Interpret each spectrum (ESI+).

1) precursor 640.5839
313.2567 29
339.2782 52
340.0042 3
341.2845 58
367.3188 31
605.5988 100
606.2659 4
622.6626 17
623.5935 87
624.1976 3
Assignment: Ion formula probably C39H78NO5+. This scan alone may not settle the call. Some main peaks are unassigned, so the spectrum may be mixed. Retention time: 3408 s.

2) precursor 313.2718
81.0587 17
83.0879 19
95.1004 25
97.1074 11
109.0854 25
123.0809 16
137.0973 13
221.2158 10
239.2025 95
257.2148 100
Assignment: Ion formula probably C19H37O3+. This scan alone may not settle the call. Some main peaks are unassigned, so the spectrum may be mixed. Retention time: 3402 s.

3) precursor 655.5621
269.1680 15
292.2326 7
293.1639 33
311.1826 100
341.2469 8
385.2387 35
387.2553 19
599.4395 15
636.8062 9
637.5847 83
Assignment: Ion formula probably C43H75O4+. This scan alone may not settle the call. Some main peaks are unassigned, so the spectrum may be mixed. Retention time: 3380 s.

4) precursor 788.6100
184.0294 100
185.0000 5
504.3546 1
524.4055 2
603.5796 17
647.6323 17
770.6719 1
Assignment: Ion formula probably C44H87NO8P+. This scan alone may not settle the call. Retention time: 3395 s.
Assigned peaks: 603.5796 C37H80O3P+; 647.6323 C43H83O3+

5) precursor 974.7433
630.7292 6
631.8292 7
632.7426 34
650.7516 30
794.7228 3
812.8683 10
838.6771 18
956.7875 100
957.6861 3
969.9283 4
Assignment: Ion formula probably C54H104NO13+. This scan alone may not settle the call. Some main peaks are unassigned, so the spectrum may be mixed. Retention time: 3392 s.

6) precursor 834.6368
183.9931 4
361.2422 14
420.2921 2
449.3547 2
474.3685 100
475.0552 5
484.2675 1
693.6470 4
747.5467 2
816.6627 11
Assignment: Ion formula probably C49H89NO7P+. This scan alone may not settle the call. Retention time: 3385 s.
Assigned peaks: 474.3685 C26H53NO4P+

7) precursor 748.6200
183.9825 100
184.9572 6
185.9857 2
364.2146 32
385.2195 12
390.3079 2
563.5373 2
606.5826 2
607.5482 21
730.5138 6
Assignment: Ion formula probably C42H87NO7P+. This scan alone may not settle the call. Some main peaks are unassigned, so the spectrum may be mixed. Retention time: 3416 s.

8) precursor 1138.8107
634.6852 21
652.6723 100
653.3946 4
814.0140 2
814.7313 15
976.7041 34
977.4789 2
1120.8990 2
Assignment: Likely formula C60H115NO18 ([M+H]+, ion C60H116NO18+). This scan alone may not settle the call. Retention time: 3401 s.
Assigned peaks: 634.6852 C43H88NO+; 652.6723 C46H86N+; 976.7041 C53H100O15+•
Structure candidates for C60H115NO18 [M+H]+, most likely first: Gb3Cer d18:0/24:0, CCCCCCCCCCCCCCCCCCCCCCCC(=O)NC(COC1OC(CO)C(OC2OC(CO)C(OC3OC(CO)C(O)C(O)C3O)C(O)C2O)C(O)C1O)C(O)CCCCCCCCCCCCCCC, p=12%; iGb3Cer d18:0/24:0, CCCCCCCCCCCCCCCCCCCCCCCC(=O)NC(COC1OC(CO)C(OC2OC(CO)C(O)C(OC3OC(CO)C(O)C(O)C3O)C2O)C(O)C1O)C(O)CCCCCCCCCCCCCCC, p=5%; none of these, p=83%

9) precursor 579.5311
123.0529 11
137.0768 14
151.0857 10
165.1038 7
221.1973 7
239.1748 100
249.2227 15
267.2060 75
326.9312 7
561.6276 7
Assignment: Composition C37H71O4+; not identified further. This scan alone may not settle the call. Retention time: 3426 s.

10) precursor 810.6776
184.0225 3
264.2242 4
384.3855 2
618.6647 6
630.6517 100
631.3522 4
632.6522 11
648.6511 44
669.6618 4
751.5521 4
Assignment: Likely formula C48H91NO8 ([M+H]+, ion C48H92NO8+). Class: Sphingolipids. This scan alone may not settle the call. Retention time: 3409 s.
Assigned peaks: 630.6517 C43H84NO+; 648.6511 C47H84+•

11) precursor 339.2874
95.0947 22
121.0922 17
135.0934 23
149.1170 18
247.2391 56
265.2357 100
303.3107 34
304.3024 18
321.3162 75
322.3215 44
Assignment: Ion formula probably C21H39O3+. This scan alone may not settle the call. Some main peaks are unassigned, so the spectrum may be mixed. Retention time: 3384 s.

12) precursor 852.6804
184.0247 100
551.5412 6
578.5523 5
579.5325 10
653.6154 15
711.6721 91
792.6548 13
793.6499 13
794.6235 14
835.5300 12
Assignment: Ion formula probably C50H95NO7P+. This scan alone may not settle the call. Retention time: 3374 s.

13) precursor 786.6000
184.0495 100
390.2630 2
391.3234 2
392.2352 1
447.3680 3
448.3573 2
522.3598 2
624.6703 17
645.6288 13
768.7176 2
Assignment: Ion formula probably C44H85NO8P+. This scan alone may not settle the call. Retention time: 3396 s.

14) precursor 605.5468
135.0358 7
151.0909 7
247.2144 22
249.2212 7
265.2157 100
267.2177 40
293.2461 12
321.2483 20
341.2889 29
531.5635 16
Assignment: Ion formula probably C39H73O4+. Retention time: 3415 s.

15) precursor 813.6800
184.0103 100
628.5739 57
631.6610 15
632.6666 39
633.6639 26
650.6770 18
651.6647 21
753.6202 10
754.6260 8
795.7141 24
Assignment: Ion formula probably C47H94N2O6P+. This scan alone may not settle the call. Retention time: 3409 s.
Assigned peaks: 628.5739 C38H79NO3P+; 632.6666 C43H86NO+; 633.6639 C42H85N2O+; 650.6770 C43H88NO2+

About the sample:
Sample origin: Homo sapiens
Acquired on: LTQ Orbitrap Velos
Preparation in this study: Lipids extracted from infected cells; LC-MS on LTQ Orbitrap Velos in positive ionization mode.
Treatment: icSARS-CoV infection
Time: 36 h post-infection
Strain: 2B4
Dose: MOI 5
Material: cells
Method: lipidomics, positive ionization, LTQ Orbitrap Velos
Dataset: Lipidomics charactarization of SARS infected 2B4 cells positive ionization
Tags: proteomics
Accession: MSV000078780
